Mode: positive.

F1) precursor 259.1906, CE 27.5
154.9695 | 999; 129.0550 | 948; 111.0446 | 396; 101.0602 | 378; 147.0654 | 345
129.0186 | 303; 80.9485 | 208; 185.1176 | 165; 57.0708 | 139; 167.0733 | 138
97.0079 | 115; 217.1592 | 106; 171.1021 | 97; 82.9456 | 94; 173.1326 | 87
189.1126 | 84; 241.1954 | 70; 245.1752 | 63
Composition C14H27O4+; not identified further. Likely class: Fatty Acyls. The spectrum may be mixed. Retention 119 s.
Peaks:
- 57.0708: C4H9+
- 101.0602: C5H9O2+
- 111.0446: C6H7O2+
- 129.0550: C6H9O3+
- 147.0654: C6H11O4+
- 171.1021: C9H15O3+ (loss of C5H12O)
- 173.1326: C13H17+ (loss of CH10O4)
- 185.1176: C10H17O3+ (loss of C4H10O)
- 189.1126: C9H17O4+ (loss of C5H10)
- 245.1752: C13H25O4+ (loss of CH2)

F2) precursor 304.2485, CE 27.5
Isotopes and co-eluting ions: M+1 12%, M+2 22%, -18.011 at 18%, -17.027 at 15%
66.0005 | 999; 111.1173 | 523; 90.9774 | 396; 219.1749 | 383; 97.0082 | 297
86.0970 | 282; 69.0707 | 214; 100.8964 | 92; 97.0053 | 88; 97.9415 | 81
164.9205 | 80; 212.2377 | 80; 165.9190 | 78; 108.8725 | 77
Composition C16H34NO4+; not identified further. This scan alone may not settle the call. Retention 120 s.

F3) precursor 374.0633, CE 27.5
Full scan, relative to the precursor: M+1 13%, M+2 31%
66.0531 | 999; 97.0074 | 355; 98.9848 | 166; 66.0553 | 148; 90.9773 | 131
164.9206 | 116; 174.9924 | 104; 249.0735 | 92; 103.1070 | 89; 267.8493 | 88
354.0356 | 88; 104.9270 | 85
Reads as inorganic or metal-containing ion. This scan alone may not settle the call. Retention 120 s.

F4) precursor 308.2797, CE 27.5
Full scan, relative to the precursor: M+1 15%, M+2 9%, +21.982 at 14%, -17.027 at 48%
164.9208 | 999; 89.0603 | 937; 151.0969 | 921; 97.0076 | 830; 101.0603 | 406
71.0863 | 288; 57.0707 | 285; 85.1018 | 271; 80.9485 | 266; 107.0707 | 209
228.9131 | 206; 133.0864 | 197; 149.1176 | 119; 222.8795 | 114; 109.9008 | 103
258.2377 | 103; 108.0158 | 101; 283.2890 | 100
Composition C16H38NO4+; not identified further. Likely class: Organooxygen compounds. Retention 120 s.
Peaks:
- 57.0707: C4H9+
- 71.0863: C5H11+
- 85.1018: C6H13+
- 101.0603: C5H9O2+
- 107.0707: C4H11O3+
- 149.1176: C7H17O3+
- 151.0969: C6H15O4+

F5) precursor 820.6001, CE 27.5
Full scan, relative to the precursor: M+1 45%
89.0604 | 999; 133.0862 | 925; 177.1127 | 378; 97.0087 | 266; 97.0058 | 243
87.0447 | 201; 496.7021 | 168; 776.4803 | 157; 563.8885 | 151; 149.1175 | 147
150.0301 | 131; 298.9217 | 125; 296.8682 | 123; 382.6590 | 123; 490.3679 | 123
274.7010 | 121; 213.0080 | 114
Tentative composition C40H86NO15+. This spectrum alone may not be enough to confirm it. Retention 120 s.
Peaks:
- 87.0447: C4H7O2+
- 89.0604: C4H9O2+
- 133.0862: C6H13O3+
- 149.1175: C7H17O3+
- 177.1127: C8H17O4+
Possible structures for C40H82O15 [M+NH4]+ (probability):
- CCCCCCCCCCCCOCCOCCOCCOCCOCCOCCOCCOCCOCCOCCOCCOCCOCCOCCO: 0.30
- none of these: 0.70

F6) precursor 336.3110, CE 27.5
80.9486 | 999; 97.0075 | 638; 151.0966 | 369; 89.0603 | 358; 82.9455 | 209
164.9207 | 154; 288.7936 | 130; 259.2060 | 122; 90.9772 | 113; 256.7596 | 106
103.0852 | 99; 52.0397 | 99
Tentative composition C18H42NO4+. This scan alone may not settle the call. Much of the strong signal is not assigned to this ion. The spectrum may be mixed. Retention 121 s.

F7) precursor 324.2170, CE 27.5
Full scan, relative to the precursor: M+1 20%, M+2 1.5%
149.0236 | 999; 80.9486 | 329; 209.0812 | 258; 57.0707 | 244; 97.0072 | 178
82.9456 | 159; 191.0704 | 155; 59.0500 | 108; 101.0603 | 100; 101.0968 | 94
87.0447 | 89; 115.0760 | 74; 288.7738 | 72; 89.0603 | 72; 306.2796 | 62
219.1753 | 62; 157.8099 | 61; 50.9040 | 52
Ion C18H30NO4+, likely [M+NH4]+ of C18H26O4; structure open. Likely class: Benzene and substituted derivatives. Retention 121 s.
Peaks:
- 57.0707: C4H9+
- 59.0500: C3H7O+
- 87.0447: C4H7O2+
- 101.0603: C5H9O2+
- 101.0968: C6H13O+
- 115.0760: C6H11O2+
- 149.0236: C8H5O3+
- 209.0812: C11H13O4+
- 219.1753: C15H23O+
Possible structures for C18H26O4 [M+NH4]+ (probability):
- 2-O-heptyl 1-O-propyl benzene-1,2-dicarboxylate, CCCCCCCOC(=O)c1ccccc1C(=O)OCCC: 0.16
- CCCOC(=O)c1ccccc1C(=O)OC(C(C)C)C(C)C: 0.06
- 4-O-heptyl 1-O-propyl benzene-1,4-dicarboxylate, CCCCCCCOC(=O)c1ccc(C(=O)OCCC)cc1: 0.05
- 3-O-heptyl 1-O-propyl benzene-1,3-dicarboxylate, CCCCCCCOC(=O)c1cccc(C(=O)OCCC)c1: 0.03
- none of these: 0.70

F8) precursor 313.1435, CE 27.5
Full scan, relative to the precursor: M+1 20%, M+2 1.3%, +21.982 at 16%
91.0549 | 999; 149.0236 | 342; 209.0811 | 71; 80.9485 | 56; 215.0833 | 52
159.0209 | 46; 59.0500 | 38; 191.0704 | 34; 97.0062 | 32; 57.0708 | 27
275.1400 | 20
[M+H]+ of C19H20O4; probably Benzyl butyl phthalate, CCCCOC(=O)c1ccccc1C(=O)OCc1ccccc1 or a near isomer. Likely class: Benzene and substituted derivatives. Retention 122 s.
Peaks:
- 91.0549: C7H7+
- 149.0236: C8H5O3+
- 209.0811: C11H13O4+
Possible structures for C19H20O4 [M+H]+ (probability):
- Benzyl butyl phthalate, CCCCOC(=O)c1ccccc1C(=O)OCc1ccccc1: 0.83
- none of these: 0.17

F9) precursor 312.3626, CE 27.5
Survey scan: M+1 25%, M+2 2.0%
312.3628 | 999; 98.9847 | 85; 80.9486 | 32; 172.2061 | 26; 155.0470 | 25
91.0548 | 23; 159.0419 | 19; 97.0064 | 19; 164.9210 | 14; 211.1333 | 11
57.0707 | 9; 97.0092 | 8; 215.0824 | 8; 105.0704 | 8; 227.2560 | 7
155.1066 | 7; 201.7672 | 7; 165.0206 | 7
Fragments with one fitting formula: 172.2061 C11H26N+, 105.0704 C8H9+, 91.0548 C7H7+, 57.0707 C4H9+. Possible markers: 91.0548 (benzyl or tropylium). No confident formula. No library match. Retention 122 s.

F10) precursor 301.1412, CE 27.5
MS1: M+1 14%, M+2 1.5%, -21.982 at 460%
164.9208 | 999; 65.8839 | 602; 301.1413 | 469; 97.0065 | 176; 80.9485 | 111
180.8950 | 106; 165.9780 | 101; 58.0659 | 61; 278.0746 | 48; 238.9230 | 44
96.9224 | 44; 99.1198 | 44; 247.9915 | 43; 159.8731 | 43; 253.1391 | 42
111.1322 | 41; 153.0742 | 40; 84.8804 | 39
Composition C16H22NaO4+; not identified further. Another ion of the same compound would help confirm this. Retention 122 s.

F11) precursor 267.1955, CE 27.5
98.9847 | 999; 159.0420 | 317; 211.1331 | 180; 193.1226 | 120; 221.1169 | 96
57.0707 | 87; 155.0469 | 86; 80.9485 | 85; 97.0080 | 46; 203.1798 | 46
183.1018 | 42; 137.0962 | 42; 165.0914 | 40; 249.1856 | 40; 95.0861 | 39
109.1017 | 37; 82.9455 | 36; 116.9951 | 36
Tentative composition C16H27O3+. This scan alone may not settle the call. Much of the strong signal is not assigned to this ion. The spectrum may be mixed. Retention 123 s.

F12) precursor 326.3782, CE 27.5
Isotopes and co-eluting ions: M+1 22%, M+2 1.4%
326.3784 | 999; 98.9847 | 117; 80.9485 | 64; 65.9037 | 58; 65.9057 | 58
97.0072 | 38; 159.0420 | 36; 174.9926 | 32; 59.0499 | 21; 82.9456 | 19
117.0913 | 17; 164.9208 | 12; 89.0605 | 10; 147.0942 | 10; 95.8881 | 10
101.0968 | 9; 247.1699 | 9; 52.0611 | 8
Fragments with one fitting formula: 117.0913 C6H13O2+, 101.0968 C6H13O+, 89.0605 C4H9O2+, 59.0499 C3H7O+. No confident formula. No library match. Retention 124 s.

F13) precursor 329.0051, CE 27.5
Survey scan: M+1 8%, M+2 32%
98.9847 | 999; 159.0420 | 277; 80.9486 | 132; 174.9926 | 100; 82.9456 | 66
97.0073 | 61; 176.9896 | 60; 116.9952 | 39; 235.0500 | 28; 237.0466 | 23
Composition C9H19Cl3O4P+; not identified further. What was isolated is the M+2 isotope of that ion. Retention 124 s.

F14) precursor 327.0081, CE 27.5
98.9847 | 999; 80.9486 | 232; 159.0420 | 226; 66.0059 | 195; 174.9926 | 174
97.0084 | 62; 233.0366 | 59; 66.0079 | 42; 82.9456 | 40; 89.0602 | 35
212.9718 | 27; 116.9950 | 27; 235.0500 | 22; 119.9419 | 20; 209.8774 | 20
Tentative composition C9H19Cl3O4P+. Likely class: Organic phosphoric acids and derivatives. The spectrum may be mixed. Retention 125 s.
Possible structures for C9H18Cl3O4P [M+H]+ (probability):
- Tris(1-chloro-2-propyl)phosphate, CC(CCl)OP(=O)(OC(C)CCl)OC(C)CCl: 0.30
- Tris(2-chloropropyl) phosphate, CC(Cl)COP(=O)(OCC(C)Cl)OCC(C)Cl: 0.04
- none of these: 0.66

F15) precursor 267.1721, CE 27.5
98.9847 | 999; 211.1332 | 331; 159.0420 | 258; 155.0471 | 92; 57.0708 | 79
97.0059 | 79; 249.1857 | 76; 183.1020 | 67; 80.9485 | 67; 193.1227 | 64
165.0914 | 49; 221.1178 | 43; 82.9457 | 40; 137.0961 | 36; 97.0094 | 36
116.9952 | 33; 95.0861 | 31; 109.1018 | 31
[M+H]+ of C12H27O4P; probably Tributyl phosphate, CCCCOP(=O)(OCCCC)OCCCC or a near isomer. Likely class: Organic phosphoric acids and derivatives. The spectrum may be mixed. Retention 125 s.
Peaks:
- 57.0708: C4H9+
- 97.0059: CH6O3P+
- 98.9847: H4O4P+
- 155.0471: C4H12O4P+
Possible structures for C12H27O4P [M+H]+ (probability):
- Tributyl phosphate, CCCCOP(=O)(OCCCC)OCCCC: 0.39
- Triisobutyl phosphate, CC(C)COP(=O)(OCC(C)C)OCC(C)C: 0.04
- none of these: 0.57

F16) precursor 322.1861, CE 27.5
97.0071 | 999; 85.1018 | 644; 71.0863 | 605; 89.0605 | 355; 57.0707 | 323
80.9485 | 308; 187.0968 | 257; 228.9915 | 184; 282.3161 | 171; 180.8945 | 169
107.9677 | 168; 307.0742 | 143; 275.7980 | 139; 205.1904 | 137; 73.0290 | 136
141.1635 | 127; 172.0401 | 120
Tentative composition C14H28NO7+. This spectrum alone may not be enough to confirm it. The spectrum may be mixed. Retention 125 s.

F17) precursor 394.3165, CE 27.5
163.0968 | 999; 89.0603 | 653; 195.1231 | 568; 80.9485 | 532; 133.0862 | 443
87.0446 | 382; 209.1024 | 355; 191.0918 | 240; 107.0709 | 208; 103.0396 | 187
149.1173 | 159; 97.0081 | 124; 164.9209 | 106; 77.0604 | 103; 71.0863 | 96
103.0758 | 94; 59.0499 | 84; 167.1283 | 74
Ion C20H44NO6+, likely [M+NH4]+ of C20H40O6; structure open. The spectrum may be mixed. Retention 125 s.
Peaks:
- 59.0499: C3H7O+
- 71.0863: C5H11+
- 77.0604: C3H9O2+
- 87.0446: C4H7O2+
- 89.0603: C4H9O2+
- 103.0396: C4H7O3+
- 103.0758: C5H11O2+
- 107.0709: C4H11O3+
- 133.0862: C6H13O3+
- 149.1173: C7H17O3+
- 163.0968: C7H15O4+
- 191.0918: C8H15O5+
- 195.1231: C8H19O5+
- 209.1024: C8H17O6+
Possible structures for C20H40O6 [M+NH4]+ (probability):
- 2-[2-[2-(2-dodecoxyethoxy)ethoxy]ethoxy]acetic acid, CCCCCCCCCCCCOCCOCCOCCOCC(=O)O: 0.11
- CCCCCCCCCCCCOC(=O)COCCOCCOCCO (in silico): 0.09
- none of these: 0.80

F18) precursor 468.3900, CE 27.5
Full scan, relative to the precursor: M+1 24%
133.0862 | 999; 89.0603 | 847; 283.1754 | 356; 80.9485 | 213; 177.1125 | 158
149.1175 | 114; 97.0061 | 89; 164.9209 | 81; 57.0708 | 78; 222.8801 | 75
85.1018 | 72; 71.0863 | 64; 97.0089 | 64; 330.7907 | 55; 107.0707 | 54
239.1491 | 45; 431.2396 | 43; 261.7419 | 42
Ion C24H54NO7+, likely [M+NH4]+ of C24H50O7; structure open. Likely class: Organooxygen compounds. Retention 126 s.
Peaks:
- 57.0708: C4H9+
- 71.0863: C5H11+
- 85.1018: C6H13+
- 107.0707: C4H11O3+
- 149.1175: C7H17O3+
- 239.1491: C10H23O6+
- 283.1754: C12H27O7+
Possible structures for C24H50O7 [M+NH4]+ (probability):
- Hexaethylene glycol monododecyl ether, CCCCCCCCCCCCOCCOCCOCCOCCOCCOCCO: 0.19
- none of these: 0.81

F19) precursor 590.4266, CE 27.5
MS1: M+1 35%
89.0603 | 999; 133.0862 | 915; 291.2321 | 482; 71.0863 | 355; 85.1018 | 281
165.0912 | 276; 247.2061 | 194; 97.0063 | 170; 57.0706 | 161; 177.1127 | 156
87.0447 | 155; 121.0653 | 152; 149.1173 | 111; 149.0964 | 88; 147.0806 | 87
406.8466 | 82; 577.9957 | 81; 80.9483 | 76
[M+NH4]+ of C31H56O9; a weak lead is CCCCCCCCCc1ccc(OCCOCCOCCOCCOCCOCCOCCOCCO)cc1 or something close to it. Likely class: Phenol ethers. Retention 127 s.
Peaks:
- 57.0706: C4H9+
- 71.0863: C5H11+
- 85.1018: C6H13+
- 87.0447: C4H7O2+
- 121.0653: C8H9O+
- 147.0806: C10H11O+
- 149.0964: C10H13O+
- 149.1173: C7H17O3+
- 165.0912: C10H13O2+
- 247.2061: C17H27O+
- 291.2321: C19H31O2+
Possible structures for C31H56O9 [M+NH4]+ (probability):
- CCCCCCCCCc1ccc(OCCOCCOCCOCCOCCOCCOCCOCCO)cc1: 0.42
- CCCCCCC(C)(C)c1ccc(OCCOCCOCCOCCOCCOCCOCCOCCO)cc1: 0.07
- CCC(C)CCC(CC)c1ccc(OCCOCCOCCOCCOCCOCCOCCOCCO)cc1: 0.03
- none of these: 0.48

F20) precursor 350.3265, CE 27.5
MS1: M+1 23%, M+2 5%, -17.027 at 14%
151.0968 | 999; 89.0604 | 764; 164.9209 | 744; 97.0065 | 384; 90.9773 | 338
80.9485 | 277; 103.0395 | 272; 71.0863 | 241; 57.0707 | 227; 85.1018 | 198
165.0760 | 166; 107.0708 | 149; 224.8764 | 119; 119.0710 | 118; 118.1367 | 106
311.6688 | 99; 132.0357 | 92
Ion C19H44NO4+, likely [M+NH4]+ of C19H40O4; structure open. Likely class: Organooxygen compounds. Retention 128 s.
Peaks:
- 57.0707: C4H9+
- 71.0863: C5H11+
- 85.1018: C6H13+
- 103.0395: C4H7O3+
- 107.0708: C4H11O3+
- 119.0710: C5H11O3+
- 151.0968: C6H15O4+
Possible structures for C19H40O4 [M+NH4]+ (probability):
- 2-[2-(2-tridecoxyethoxy)ethoxy]ethanol, CCCCCCCCCCCCCOCCOCCOCCO: 0.49
- 2-[2-(2-tridecan-2-yloxyethoxy)ethoxy]ethanol, CCCCCCCCCCCC(C)OCCOCCOCCO: 0.05
- none of these: 0.46

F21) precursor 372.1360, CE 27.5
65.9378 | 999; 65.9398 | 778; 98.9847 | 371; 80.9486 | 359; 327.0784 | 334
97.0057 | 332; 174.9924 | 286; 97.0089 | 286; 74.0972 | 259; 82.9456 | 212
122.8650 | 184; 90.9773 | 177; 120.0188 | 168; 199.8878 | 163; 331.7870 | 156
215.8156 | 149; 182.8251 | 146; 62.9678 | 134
Neutral losses: C2H7N to 327.0784. Fragments with one fitting formula: 74.0972 C4H12N+. No confident formula. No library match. The spectrum may be mixed. Retention 128 s.

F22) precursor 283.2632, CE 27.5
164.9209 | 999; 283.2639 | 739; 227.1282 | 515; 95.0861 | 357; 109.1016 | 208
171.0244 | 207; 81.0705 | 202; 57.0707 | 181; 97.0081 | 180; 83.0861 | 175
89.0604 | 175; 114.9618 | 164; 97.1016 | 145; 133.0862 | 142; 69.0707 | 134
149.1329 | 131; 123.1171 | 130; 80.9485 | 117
Ion C18H35O2+, likely [M+H]+ of C18H34O2; structure open. The spectrum may be mixed. Retention 128 s.

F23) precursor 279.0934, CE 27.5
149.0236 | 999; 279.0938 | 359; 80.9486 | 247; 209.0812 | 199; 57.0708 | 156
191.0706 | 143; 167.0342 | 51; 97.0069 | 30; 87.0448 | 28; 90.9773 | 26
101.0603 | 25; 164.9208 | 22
Tentative composition C18H16OP+. Much of the strong signal is not assigned to this ion. The spectrum may be mixed. Retention 128 s.

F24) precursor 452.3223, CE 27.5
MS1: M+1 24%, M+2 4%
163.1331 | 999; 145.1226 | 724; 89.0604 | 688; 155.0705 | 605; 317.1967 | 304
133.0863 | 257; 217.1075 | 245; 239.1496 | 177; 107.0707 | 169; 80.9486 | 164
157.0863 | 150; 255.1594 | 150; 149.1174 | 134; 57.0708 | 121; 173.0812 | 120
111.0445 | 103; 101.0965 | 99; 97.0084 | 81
Likely Bis[2-(2-butoxyethoxy)ethyl] hexandioate, CCCCOCCOCCOC(=O)CCCCC(=O)OCCOCCOCCCC (C22H42O8, [M+NH4]+). Retention 130 s.
Peaks:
- 57.0708: C4H9+
- 89.0604: C4H9O2+
- 101.0965: C6H13O+
- 107.0707: C4H11O3+
- 111.0445: C6H7O2+
- 133.0863: C6H13O3+
- 145.1226: C8H17O2+
- 149.1174: C7H17O3+
- 155.0705: C8H11O3+
- 157.0863: C8H13O3+
- 163.1331: C8H19O3+
- 173.0812: C8H13O4+
- 217.1075: C10H17O5+
- 239.1496: C10H23O6+
Possible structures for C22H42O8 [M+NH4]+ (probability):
- Bis[2-(2-butoxyethoxy)ethyl] hexandioate, CCCCOCCOCCOC(=O)CCCCC(=O)OCCOCCOCCCC: 0.71
- none of these: 0.29

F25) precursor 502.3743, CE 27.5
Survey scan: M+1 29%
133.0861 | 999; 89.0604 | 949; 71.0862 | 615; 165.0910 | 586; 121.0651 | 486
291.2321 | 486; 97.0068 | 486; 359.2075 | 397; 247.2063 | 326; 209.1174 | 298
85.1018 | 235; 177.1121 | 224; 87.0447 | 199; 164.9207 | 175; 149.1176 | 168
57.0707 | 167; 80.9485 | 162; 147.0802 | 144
[M+NH4]+ of C27H48O7; a weak lead is CCCCCCCCCc1ccc(OCCOCCOCCOCCOCCOCCO)cc1 or something close to it. Likely class: Phenol ethers. Retention 130 s.
Peaks:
- 57.0707: C4H9+
- 71.0862: C5H11+
- 85.1018: C6H13+
- 87.0447: C4H7O2+
- 121.0651: C8H9O+
- 147.0802: C10H11O+
- 149.1176: C7H17O3+
- 165.0910: C10H13O2+
- 209.1174: C12H17O3+
- 247.2063: C17H27O+
- 359.2075: C18H31O7+
Possible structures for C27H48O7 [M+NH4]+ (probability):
- CCCCCCCCCc1ccc(OCCOCCOCCOCCOCCOCCO)cc1: 0.41
- CCCCCCC(C)(C)c1ccc(OCCOCCOCCOCCOCCOCCO)cc1: 0.15
- CCCCCCCCCc1ccccc1OCCOCCOCCOCCOCCOCCO: 0.05
- none of these: 0.39

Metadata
Species: Homo sapiens
MS platform: Thermo Q Exactive Orbitrap
Time: day 12
Treatment: adipogenic differentiation cocktail
Extract: hexane phase
Method: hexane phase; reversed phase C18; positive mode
Strain: TERT-hWA
Material: Adipocyte spheroids
Study: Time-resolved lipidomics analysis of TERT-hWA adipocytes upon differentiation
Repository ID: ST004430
